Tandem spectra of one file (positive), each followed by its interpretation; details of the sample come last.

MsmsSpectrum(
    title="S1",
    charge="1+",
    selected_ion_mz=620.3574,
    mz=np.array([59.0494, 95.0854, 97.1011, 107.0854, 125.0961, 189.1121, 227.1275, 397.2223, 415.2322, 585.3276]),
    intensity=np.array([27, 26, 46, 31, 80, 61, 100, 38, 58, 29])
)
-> Fragments with one fitting formula: 125.0961 C8H13O+, 107.0854 C8H11+, 97.1011 C7H13+, 95.0854 C7H11+, 59.0494 C3H7O+. Observed at 6.3 min.

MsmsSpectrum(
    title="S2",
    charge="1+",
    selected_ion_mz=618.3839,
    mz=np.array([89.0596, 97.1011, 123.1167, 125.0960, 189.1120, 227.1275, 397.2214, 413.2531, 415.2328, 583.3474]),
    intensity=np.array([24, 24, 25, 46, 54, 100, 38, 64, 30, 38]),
    annotation=["C4H9O2+", "C7H13+", "C9H15+", "C8H13O+", "C9H17O4+", "C12H19O4+", "C21H33O7+", "C22H37O7+", "C21H35O8+", "C31H51O10+ loss of H2O + NH3"]
)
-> Best ion formula, uncertain: C31H56NO11+. Observed at 6.2 min.

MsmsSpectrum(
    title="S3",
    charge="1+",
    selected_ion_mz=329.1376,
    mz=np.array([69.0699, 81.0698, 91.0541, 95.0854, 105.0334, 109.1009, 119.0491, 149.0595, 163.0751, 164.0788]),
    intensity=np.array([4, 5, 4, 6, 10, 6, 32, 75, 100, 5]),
    annotation=["C5H9+", "C6H9+", "C7H7+", "C7H11+", "C7H5O+", "C8H13+", "C8H7O+", "C9H9O2+ loss of C10H12O3", "C10H11O2+ loss of C9H10O3", ""]
)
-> [M+H]+ of C19H20O5; best candidate, uncertain: 2-(2-benzoyloxyethoxy)ethyl 4-methylbenzoate, Cc1ccc(C(=O)OCCOCCOC(=O)c2ccccc2)cc1. Likely class: Benzene and substituted derivatives. (p = 0.59). Observed at 6.3 min.
Chance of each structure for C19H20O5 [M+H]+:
  2-(2-benzoyloxyethoxy)ethyl 4-methylbenzoate, Cc1ccc(C(=O)OCCOCCOC(=O)c2ccccc2)cc1 0.59
  something else 0.41

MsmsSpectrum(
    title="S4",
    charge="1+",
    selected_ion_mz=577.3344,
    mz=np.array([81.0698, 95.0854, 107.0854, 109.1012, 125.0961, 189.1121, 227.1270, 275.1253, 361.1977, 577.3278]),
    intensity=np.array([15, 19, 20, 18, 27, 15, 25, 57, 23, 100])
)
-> Ranked ion formulas (unconfirmed): C30H50NaO9+ 0.33. Fragments with one fitting formula: 125.0961 C8H13O+, 109.1012 C8H13+, 107.0854 C8H11+, 95.0854 C7H11+, 81.0698 C6H9+. Observed at 6.3 min.

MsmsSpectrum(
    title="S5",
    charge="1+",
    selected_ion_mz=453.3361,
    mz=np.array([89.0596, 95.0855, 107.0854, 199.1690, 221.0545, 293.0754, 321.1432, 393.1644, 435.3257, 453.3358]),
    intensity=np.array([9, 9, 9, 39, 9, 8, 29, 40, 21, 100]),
    annotation=["", "C7H11+", "C8H11+", "C12H23O2+", "", "", "", "", "C30H43O2+ loss of H2O", "precursor"]
)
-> Best ion formula, uncertain: C30H45O3+. (p = 0.86). Observed at 6.2 min.

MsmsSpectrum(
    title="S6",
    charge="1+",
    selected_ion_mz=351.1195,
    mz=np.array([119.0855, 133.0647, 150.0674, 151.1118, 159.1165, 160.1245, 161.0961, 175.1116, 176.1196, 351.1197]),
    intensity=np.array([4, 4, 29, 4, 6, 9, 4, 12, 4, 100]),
    annotation=["C9H11+", "C9H9O+", "C9H10O2+•", "C10H15O+", "C12H15+ loss of C7H5NaO5", "C12H16+•", "C11H13O+ loss of C8H7NaO4", "C12H15O+ loss of C7H5NaO4", "C12H16O+•", "precursor"]
)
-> [M+Na]+ of C19H20O5; best candidate, uncertain: 2-(2-benzoyloxyethoxy)ethyl 4-methylbenzoate, Cc1ccc(C(=O)OCCOCCOC(=O)c2ccccc2)cc1. Likely class: Benzene and substituted derivatives. This ion alone may not settle the call. (p = 0.56). Observed at 6.3 min.

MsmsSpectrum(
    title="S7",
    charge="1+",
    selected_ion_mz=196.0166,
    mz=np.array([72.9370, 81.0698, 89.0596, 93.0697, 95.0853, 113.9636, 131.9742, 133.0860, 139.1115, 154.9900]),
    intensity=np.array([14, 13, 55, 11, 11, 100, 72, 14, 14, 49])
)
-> Likely iron adduct ion: FeC6H10N3O+. (p = 0.60). Observed at 6.2 min.

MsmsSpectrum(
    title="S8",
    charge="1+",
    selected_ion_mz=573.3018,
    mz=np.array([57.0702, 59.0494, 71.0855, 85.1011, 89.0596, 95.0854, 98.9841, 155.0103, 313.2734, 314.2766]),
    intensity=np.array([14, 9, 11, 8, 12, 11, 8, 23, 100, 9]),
    annotation=["C4H9+", "C3H7O+", "C5H11+", "C6H13+", "C4H9O2+", "C7H11+", "H4O4P+", "C3H8O5P+", "C19H37O3+", ""]
)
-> A weak lead: LPI 16:0, C25H49O12P, [M+H]+. A better scan would help confirm this. (p = 0.58). Observed at 6.2 min.

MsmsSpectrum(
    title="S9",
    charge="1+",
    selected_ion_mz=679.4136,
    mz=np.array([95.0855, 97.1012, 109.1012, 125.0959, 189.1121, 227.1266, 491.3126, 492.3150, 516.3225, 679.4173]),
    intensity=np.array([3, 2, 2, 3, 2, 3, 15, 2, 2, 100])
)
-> Fragments with one fitting formula: 125.0959 C8H13O+, 109.1012 C8H13+, 97.1012 C7H13+, 95.0855 C7H11+. Observed at 6.3 min.

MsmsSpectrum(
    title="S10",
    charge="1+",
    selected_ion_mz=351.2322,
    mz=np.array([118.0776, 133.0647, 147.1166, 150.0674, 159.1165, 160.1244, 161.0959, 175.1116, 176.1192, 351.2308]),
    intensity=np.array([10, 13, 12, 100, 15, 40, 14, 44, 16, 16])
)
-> Ranked ion formulas (unconfirmed): C24H31O2+ 0.65. Assuming C24H31O2+: main product ions: 175.1116 C12H15O+, 161.0959 C11H13O+, 159.1165 C12H15+, 147.1166 C11H15+, 133.0647 C9H9O+. Observed at 6.3 min.

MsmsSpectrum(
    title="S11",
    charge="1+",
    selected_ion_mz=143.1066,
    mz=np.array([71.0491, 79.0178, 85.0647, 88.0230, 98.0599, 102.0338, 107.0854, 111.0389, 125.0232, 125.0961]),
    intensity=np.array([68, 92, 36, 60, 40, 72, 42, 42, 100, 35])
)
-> Likely formula C8H14O2 ([M+H]+, ion C8H15O2+). Observed at 6.3 min.

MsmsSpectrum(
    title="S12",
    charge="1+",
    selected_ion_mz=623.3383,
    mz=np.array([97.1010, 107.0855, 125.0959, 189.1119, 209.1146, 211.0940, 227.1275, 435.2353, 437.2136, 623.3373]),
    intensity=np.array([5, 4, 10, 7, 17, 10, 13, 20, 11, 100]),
    annotation=["C7H13+", "C8H11+", "C8H13O+", "C9H17O4+", "C10H18NaO3+", "C9H16NaO4+", "C12H19O4+", "C22H36NaO7+ loss of C9H16O4", "C21H34NaO8+ loss of C10H18O3", "precursor"]
)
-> Likely formula C31H52O11 ([M+Na]+, ion C31H52NaO11+). (p = 0.81). Observed at 6.2 min.

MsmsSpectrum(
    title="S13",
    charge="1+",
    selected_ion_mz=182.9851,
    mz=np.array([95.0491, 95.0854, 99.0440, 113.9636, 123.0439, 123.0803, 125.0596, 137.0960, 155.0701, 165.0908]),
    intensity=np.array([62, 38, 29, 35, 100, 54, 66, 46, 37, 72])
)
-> Reads as inorganic or metal-containing ion. A better scan would help confirm this. (p = 0.78). Observed at 6.3 min.

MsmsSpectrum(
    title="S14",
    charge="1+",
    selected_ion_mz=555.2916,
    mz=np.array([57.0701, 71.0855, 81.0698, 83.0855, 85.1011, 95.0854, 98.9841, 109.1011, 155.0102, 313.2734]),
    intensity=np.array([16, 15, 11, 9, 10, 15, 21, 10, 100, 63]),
    annotation=["C4H9+", "C5H11+", "C6H9+", "C6H11+", "C6H13+", "C7H11+", "H4O4P+", "C8H13+", "C3H8O5P+", "C19H37O3+"]
)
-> Probably LPI 16:0, C25H49O12P, as [M+H-H2O]+. (p = 0.83). Observed at 6.3 min.

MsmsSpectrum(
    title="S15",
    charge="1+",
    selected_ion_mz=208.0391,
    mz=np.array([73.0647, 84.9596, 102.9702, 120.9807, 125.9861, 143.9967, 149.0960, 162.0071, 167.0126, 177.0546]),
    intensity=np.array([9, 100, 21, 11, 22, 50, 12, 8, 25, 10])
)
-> Likely calcium adduct ion: CaC7H10N3O2+. (p = 0.63). Observed at 6.2 min.

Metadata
Source given for the study: built environment
MS platform: Q Exactive
Sample: material: linoleum surface swab; method: C18 positive ESI Q Exactive Plus; surface location: floor_Lab; extract: 50% ethanol; setting: research building
Dataset: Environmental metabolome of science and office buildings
